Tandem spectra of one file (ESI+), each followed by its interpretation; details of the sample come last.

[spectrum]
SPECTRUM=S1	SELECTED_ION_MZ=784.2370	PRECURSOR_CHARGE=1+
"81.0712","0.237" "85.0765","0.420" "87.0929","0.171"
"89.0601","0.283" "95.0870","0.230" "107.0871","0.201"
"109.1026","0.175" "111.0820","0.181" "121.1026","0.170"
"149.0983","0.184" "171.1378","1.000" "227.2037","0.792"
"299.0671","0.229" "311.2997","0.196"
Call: By mass alone: 171.1378 C10H19O2+, 89.0601 C4H9O2+, 85.0765 C4H9N2+. tR 6.0 min.

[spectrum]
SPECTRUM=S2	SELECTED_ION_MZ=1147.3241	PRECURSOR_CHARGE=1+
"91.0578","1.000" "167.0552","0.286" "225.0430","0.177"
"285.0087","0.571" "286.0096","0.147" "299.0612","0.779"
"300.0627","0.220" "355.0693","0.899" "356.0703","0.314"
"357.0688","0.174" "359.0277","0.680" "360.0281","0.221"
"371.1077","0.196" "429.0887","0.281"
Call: Reads as siloxane background ion. tR 6.7 min.

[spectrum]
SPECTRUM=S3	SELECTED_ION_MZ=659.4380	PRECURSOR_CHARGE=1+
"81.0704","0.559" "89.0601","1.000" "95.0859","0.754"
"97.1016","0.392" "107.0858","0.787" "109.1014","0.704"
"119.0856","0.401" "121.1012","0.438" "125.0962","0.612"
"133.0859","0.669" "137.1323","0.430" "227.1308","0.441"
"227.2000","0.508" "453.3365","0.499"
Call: By mass alone: 137.1323 C10H17+, 133.0859 C6H13O3+, 121.1012 C9H13+, 119.0856 C9H11+, 109.1014 C8H13+, 107.0858 C8H11+, 97.1016 C7H13+, 95.0859 C7H11+, 89.0601 C4H9O2+, 81.0704 C6H9+. tR 5.4 min.

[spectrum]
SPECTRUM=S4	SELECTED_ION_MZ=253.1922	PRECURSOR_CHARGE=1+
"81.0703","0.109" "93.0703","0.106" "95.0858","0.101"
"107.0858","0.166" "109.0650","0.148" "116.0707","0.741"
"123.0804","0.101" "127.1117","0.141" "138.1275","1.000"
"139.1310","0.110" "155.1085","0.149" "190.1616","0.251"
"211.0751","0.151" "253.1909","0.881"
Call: Ion formula probably C14H25N2O2+. tR 3.4 min.
Assigned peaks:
  253.1909: C14H25N2O2+ precursor
  138.1275: C9H16N+
  127.1117: C8H15O+
  116.0707: C5H10NO2+
  109.0650: C7H9O+
  107.0858: C8H11+
  95.0858: C7H11+
  93.0703: C7H9+
  81.0703: C6H9+

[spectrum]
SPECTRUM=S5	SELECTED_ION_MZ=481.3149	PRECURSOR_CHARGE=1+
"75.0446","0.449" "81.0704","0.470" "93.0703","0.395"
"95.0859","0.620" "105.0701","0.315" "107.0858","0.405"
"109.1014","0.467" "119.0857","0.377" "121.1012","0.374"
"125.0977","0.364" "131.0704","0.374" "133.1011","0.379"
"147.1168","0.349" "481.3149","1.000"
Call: Ranked ion formulas (unconfirmed): C27H45O7+ (90% of fragment height). Under C27H45O7+: peaks explained: 147.1168 C11H15+, 133.1011 C10H13+, 131.0704 C6H11O3+, 121.1012 C9H13+, 119.0857 C9H11+, 109.1014 C8H13+, 107.0858 C8H11+, 105.0701 C8H9+, 95.0859 C7H11+, 93.0703 C7H9+, 81.0704 C6H9+, 75.0446 C3H7O2+. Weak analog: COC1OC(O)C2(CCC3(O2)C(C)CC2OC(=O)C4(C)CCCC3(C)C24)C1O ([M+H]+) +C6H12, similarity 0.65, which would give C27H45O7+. tR 5.2 min.

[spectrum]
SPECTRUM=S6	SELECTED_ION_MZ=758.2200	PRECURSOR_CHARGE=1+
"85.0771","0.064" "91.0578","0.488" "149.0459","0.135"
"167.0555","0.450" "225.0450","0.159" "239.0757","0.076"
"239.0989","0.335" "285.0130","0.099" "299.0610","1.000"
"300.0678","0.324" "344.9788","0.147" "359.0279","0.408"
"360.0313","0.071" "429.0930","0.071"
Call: Reads as siloxane background ion. tR 6.9 min.

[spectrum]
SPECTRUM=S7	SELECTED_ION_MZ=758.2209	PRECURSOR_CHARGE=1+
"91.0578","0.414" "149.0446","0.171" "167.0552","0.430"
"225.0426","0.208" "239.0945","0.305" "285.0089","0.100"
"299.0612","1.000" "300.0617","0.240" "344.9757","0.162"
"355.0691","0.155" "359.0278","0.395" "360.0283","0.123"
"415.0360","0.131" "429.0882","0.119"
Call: Reads as siloxane background ion. tR 6.1 min.

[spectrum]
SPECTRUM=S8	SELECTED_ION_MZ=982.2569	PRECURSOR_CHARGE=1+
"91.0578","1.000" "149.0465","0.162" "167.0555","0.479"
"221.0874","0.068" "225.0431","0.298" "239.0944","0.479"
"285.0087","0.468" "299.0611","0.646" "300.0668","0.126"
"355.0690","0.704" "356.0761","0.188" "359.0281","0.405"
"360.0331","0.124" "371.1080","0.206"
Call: Reads as siloxane background ion. tR 7.4 min.

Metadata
Listed for the study as a whole: Homo sapiens, environmental samples
Mass spectrometer: Orbitrap (Q-Exactive)
Study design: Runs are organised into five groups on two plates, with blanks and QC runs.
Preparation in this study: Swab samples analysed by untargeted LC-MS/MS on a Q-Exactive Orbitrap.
Material: swab
Repository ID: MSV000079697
